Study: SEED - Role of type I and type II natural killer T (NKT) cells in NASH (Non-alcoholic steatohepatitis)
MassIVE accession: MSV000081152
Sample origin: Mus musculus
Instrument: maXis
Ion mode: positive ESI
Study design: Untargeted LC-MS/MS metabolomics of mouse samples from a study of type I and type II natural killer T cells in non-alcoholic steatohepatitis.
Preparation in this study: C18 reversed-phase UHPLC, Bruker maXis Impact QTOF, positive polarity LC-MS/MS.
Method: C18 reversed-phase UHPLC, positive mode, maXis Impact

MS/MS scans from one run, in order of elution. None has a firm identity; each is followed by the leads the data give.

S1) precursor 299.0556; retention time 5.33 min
strong (>30%): 299.0555 [C16H11O6+ precursor]
medium (5-30%): 269.0462 [C15H9O5+] 266.9500 241.0522 [C14H9O4+] 158.9298 147.0443 [C9H7O2+] 123.0089 119.0483 [C8H7O+] 109.1018 95.0858
weak (<5%): 271.0620 [C15H11O5+] 232.9298 225.0592 213.0529 212.9202 176.9383 121.1019
Which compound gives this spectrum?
[M+H]+ of C16H10O6; best candidate, uncertain: Irilone, O=c1c(-c2ccc(O)cc2)coc2cc3c(c(O)c12)OCO3. Class: Isoflavonoids.
Candidates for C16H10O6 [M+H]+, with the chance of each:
- 0.59 Irilone, O=c1c(-c2ccc(O)cc2)coc2cc3c(c(O)c12)OCO3
- 0.03 8,9-dihydroxy-7-phenyl-[1,3]dioxolo[4,5-g]chromen-6-one, O=c1oc2cc3c(c(O)c2c(O)c1-c1ccccc1)OCO3
- 0.38 other

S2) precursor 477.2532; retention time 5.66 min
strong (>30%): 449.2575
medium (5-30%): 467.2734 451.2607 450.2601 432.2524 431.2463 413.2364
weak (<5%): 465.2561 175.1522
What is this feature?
Precursor loses CO to 449.2575, CH2O2 to 431.2463. Tentative formulas, best first: C25H38N2O5P+ (score 0.25, explains 68%). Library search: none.

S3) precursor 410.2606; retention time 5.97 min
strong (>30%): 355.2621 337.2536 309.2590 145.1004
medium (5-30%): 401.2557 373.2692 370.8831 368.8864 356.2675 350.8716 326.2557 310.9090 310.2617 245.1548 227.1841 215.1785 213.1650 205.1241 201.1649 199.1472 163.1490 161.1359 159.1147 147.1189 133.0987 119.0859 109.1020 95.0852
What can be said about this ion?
Small ions: 163.1490 C12H19+, 109.1020 C8H13+. No formula scored well. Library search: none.

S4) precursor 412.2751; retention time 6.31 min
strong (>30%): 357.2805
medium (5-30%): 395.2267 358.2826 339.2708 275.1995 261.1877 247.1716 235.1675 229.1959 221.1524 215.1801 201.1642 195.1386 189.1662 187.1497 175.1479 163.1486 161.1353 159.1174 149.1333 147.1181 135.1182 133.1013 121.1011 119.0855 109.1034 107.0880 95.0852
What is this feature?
Small ions: 149.1333 C11H17+, 147.1181 C11H15+, 135.1182 C10H15+. No formula scored well. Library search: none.

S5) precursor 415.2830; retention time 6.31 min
strong (>30%): 415.2822 [C24H40NaO4+ precursor] 413.2657 413.2393 357.2794
medium (5-30%): 395.2234 359.2834 358.2822 355.2633 [C22H36NaO2+] 261.1899 247.1685 195.1346 [C10H20NaO2+] 187.1525 175.1467 173.1322 163.1472 162.1332 161.1339 [C12H17+] 147.1156 145.1036 135.1178 [C10H15+] 133.1024 [C10H13+] 123.1165 119.0866 [C9H11+] 109.1020 [C8H13+] 107.0860 [C8H11+] 105.0706 [C8H9+] 93.0678 81.0707 [C6H9+]
Which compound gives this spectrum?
C24H40NaO4+; most likely C24H40O4 as [M+Na]+. No structure assigned.
Candidates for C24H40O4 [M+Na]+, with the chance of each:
- 0.04 CC(CCC(=O)O)C1CCC2C3CCC4CC(O)CCC4(C)C3C(O)CC12C
- 0.04 11beta,12beta-Dihydroxy-5beta-cholan-24-oic Acid, CC(CCC(=O)O)C1CCC2C3CCC4CCCCC4(C)C3C(O)C(O)C12C
- 0.03 1beta,3alpha-Dihydroxy-5beta-cholan-24-oic Acid, CC(CCC(=O)O)C1CCC2C3CCC4CC(O)CC(O)C4(C)C3CCC12C
- 0.03 Deoxycholic acid, CC(CCC(=O)O)C1CCC2C3CCC4CC(O)CCC4(C)C3CC(O)C12C
- 0.86 other

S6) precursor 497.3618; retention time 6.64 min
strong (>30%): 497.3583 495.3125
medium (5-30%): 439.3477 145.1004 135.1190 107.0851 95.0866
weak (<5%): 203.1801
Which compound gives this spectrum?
Small ions: 135.1190 C10H15+, 95.0866 C7H11+. No formula scored well. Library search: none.

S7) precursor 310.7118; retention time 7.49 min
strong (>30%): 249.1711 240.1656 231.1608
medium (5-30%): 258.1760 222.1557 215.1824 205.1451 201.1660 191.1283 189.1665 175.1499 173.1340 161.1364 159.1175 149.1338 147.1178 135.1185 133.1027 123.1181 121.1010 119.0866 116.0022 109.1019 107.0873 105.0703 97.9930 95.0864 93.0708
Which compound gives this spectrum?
Small ions: 109.1019 C8H13+, 107.0873 C8H11+, 95.0864 C7H11+, 93.0708 C7H9+. No formula scored well. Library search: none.

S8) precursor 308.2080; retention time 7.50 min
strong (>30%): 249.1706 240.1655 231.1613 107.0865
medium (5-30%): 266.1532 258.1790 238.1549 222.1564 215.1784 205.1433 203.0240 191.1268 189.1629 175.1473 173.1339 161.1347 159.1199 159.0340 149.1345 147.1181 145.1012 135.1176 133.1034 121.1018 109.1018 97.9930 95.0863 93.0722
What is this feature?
Small ions: 173.1339 C13H17+, 149.1345 C11H17+, 147.1181 C11H15+, 135.1176 C10H15+, 121.1018 C9H13+, 109.1018 C8H13+, 107.0865 C8H11+, 95.0863 C7H11+. No formula scored well. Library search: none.

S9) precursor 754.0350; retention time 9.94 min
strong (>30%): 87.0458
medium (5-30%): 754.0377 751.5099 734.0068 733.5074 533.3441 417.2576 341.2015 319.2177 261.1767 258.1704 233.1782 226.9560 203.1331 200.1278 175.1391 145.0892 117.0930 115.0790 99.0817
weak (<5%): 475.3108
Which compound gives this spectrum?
Small ions: 117.0930 C6H13O2+, 87.0458 C4H7O2+. No formula scored well. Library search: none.

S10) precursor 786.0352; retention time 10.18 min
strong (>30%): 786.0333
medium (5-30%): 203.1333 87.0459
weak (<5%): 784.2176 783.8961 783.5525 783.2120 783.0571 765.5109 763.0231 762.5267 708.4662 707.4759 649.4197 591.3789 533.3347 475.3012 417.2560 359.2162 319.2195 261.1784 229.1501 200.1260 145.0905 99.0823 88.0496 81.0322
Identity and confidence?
Small ions: 99.0823 C6H11O+, 87.0459 C4H7O2+. No formula scored well. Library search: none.

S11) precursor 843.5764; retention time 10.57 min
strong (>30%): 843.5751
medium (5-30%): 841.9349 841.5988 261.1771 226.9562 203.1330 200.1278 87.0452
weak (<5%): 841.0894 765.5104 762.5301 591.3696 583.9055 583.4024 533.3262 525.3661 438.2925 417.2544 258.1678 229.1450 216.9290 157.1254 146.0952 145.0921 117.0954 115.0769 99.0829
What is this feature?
Small ions: 115.0769 C6H11O2+, 87.0452 C4H7O2+. No formula scored well. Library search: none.

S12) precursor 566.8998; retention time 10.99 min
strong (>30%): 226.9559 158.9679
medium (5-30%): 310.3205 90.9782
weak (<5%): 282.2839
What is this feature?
Reads as inorganic or metal-containing ion.

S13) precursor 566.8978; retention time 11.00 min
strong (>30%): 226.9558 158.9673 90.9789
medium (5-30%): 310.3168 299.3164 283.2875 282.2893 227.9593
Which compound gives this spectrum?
Reads as inorganic or metal-containing ion.

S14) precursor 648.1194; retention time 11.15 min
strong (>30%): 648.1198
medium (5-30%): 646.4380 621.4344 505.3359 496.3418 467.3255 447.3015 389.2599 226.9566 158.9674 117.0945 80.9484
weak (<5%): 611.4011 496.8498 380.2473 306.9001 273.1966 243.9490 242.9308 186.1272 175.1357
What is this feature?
Reads as inorganic or metal-containing ion. This scan alone may not settle the call.

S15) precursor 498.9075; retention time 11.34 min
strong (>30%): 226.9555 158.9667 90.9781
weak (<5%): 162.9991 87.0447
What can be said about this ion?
Probably not a sample metabolite as such: salt cluster ion, C7H3O10F6Na6+.

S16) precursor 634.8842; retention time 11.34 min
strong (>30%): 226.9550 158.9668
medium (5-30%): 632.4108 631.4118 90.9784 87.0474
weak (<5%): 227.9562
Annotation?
Reads as inorganic or metal-containing ion.

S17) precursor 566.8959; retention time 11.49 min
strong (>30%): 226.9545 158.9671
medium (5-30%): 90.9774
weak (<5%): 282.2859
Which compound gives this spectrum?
Reads as inorganic or metal-containing ion.

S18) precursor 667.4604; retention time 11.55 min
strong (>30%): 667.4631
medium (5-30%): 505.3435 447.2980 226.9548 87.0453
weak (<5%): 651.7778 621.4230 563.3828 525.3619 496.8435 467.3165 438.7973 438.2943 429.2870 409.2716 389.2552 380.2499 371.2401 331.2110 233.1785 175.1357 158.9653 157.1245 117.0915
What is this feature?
Precursor loses C2H6O to 621.4230. Small ions: 157.1245 C9H17O2+, 87.0453 C4H7O2+. No formula scored well. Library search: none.

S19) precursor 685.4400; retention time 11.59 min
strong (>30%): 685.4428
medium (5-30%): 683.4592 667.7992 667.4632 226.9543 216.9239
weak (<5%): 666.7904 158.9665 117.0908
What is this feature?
Tentative composition C42H63NaO4P+. This ion alone may not settle the call.
